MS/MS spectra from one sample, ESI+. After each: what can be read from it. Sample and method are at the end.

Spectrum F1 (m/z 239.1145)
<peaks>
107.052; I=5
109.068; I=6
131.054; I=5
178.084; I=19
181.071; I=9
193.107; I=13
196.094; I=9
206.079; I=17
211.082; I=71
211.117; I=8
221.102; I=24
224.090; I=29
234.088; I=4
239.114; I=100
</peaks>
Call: Formula candidates: C10H15N4O3+ (66% of fragment height). RT 249 s.

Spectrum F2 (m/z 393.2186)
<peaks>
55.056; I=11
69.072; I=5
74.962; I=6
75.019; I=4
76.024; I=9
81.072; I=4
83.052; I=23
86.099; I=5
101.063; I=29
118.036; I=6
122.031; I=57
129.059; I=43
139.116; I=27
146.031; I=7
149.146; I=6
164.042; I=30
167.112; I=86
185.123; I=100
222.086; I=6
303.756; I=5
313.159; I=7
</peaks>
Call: Best ion formula, uncertain: C24H29N2O3+. Another ion of the same compound would help confirm this. Much of the strong signal is not assigned to this ion. RT 270 s.

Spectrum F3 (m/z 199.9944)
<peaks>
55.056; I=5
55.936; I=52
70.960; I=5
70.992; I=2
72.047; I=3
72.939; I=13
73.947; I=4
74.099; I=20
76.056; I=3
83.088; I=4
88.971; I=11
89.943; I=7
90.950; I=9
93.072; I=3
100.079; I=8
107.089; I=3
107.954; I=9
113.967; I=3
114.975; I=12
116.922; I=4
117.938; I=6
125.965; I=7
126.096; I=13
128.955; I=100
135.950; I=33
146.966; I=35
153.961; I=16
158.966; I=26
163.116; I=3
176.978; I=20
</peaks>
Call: Reads as inorganic or metal-containing ion. Estimated probability 0.80. RT 291 s.

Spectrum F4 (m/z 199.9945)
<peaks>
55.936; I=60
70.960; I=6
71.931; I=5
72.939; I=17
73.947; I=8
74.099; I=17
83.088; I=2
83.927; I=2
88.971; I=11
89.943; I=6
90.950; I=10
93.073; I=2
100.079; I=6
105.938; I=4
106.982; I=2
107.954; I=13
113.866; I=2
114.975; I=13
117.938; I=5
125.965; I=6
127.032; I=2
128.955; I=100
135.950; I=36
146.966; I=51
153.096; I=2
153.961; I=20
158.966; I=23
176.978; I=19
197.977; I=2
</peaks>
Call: Reads as inorganic or metal-containing ion. Estimated probability 0.80. RT 242 s.

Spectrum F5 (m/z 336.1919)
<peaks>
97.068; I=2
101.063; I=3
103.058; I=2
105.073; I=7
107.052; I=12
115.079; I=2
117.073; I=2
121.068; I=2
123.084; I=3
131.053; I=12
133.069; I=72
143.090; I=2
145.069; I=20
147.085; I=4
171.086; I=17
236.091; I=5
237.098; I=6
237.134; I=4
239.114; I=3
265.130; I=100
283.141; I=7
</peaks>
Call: The ion is C17H26N3O4+. This scan alone may not settle the call. Much of the strong signal is not assigned to this ion. RT 244 s.

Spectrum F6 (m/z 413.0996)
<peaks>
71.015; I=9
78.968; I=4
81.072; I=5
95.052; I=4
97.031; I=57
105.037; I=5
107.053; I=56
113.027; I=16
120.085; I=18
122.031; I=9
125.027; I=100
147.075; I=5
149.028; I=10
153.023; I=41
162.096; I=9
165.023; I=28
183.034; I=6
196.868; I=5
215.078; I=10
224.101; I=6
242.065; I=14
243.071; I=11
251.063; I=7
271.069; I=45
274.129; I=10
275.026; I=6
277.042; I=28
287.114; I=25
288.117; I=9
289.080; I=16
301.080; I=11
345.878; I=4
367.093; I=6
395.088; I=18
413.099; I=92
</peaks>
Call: Formula candidates: C18H22FN2O4S2+ (97% of fragment height). Top candidate: [M+H]+ of C18H21FN2O4S2. Under C18H22FN2O4S2+: peaks explained: 395.088 C18H20FN2O3S2+, 367.093 C17H20FN2O2S2+, 301.080 C16H14FN2OS+, 289.080 C15H14FN2OS+, 277.042 C16H9N2OS+, 271.069 C15H12FN2S+, 125.027 C3H9O3S+, 120.085 C5H14NS+, 107.053 C4H11OS+, 105.037 C4H9OS+. Mass differences fit H2O to 395.088. RT 277 s.

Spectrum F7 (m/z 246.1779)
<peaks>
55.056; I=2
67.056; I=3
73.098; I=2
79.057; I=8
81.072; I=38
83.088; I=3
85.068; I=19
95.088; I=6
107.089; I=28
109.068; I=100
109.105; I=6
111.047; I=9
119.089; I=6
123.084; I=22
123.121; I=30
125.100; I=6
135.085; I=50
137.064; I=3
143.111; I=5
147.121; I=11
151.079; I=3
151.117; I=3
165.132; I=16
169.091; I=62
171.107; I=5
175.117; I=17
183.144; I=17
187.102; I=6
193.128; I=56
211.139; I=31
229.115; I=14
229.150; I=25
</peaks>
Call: Mass differences fit NH3 to 229.150, H2O + NH3 to 211.139. RT 288 s.

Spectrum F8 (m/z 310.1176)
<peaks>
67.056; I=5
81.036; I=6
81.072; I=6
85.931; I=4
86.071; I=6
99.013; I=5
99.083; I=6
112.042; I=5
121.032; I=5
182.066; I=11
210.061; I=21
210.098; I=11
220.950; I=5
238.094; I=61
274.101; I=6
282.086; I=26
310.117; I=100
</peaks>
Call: Formula candidates: C15H18F2N3S+ (67% of fragment height). Top candidate: [M+H]+ of C15H17F2N3S. Under C15H18F2N3S+: assigned ions: 282.086 C13H14F2N3S+, 86.071 C3H8N3+. Mass differences fit C2H4 to 282.086. RT 262 s.

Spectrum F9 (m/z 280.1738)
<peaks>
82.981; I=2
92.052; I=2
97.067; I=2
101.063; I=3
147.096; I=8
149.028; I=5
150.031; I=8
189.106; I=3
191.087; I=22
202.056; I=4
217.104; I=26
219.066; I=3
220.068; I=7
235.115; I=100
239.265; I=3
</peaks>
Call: Formula candidates: C16H26NOS+ (49% of fragment height). Mass differences fit C2H7N to 235.115. RT 258 s.

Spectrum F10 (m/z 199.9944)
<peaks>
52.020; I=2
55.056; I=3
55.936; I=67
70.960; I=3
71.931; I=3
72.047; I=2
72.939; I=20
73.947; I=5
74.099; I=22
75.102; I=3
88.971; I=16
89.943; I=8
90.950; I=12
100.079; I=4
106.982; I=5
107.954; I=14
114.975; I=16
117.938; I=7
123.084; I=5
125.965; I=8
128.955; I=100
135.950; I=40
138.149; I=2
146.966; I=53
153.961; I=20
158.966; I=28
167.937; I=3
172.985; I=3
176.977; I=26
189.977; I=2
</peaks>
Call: Reads as inorganic or metal-containing ion. Estimated probability 0.80. RT 263 s.

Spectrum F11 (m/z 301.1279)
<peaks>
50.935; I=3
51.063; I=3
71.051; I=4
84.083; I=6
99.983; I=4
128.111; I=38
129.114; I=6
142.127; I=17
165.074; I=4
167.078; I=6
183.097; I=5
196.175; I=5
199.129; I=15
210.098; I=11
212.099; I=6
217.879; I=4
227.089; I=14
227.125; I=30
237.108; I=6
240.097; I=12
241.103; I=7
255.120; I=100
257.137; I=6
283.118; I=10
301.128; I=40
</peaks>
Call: Best ion formula, uncertain: C14H21O7+. This scan alone may not settle the call. RT 242 s.

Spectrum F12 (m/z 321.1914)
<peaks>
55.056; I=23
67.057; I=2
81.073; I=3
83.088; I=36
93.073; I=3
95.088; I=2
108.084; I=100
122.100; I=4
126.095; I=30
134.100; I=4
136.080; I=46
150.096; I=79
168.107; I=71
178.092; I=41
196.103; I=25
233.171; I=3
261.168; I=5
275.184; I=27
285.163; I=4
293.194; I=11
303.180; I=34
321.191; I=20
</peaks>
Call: Mass differences fit H2O to 303.180, CH2O2 to 275.184. RT 297 s.

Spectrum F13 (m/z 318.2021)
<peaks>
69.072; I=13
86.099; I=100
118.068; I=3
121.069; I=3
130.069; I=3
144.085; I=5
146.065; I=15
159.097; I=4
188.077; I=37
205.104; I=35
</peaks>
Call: Best ion formula, uncertain: C14H28N3O5+. This scan alone may not settle the call. Much of the strong signal is not assigned to this ion. RT 242 s.

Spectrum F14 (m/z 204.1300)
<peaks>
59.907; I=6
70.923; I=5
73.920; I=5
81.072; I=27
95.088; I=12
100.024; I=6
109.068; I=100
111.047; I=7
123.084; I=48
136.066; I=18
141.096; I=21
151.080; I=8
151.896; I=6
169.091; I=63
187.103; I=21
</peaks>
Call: Mass differences fit NH3 to 187.103, C5H8 to 136.066. RT 241 s.

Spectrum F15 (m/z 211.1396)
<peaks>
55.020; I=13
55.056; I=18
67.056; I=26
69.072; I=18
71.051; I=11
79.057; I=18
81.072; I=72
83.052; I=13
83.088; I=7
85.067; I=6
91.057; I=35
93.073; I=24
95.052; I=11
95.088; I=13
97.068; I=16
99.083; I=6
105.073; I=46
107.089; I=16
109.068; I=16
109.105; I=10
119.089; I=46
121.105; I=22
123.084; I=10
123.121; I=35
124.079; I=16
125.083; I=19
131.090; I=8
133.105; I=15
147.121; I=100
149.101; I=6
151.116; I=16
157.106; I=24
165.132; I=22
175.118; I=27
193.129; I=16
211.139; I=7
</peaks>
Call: Mass differences fit H2O to 193.129, 2 H2O to 175.118. RT 279 s.

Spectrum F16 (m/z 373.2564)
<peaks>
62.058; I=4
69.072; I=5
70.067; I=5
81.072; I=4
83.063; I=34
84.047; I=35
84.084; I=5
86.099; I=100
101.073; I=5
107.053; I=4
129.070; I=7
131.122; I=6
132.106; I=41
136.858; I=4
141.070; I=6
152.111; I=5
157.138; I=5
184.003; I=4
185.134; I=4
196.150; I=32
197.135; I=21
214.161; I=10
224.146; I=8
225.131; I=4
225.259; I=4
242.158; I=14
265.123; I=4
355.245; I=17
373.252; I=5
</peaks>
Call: Mass differences fit H2O to 355.245. By mass alone: 141.070 C11H9+, 129.070 C10H9+. RT 245 s.

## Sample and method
Species: Mus musculus
Acquired on: Q Exactive
Study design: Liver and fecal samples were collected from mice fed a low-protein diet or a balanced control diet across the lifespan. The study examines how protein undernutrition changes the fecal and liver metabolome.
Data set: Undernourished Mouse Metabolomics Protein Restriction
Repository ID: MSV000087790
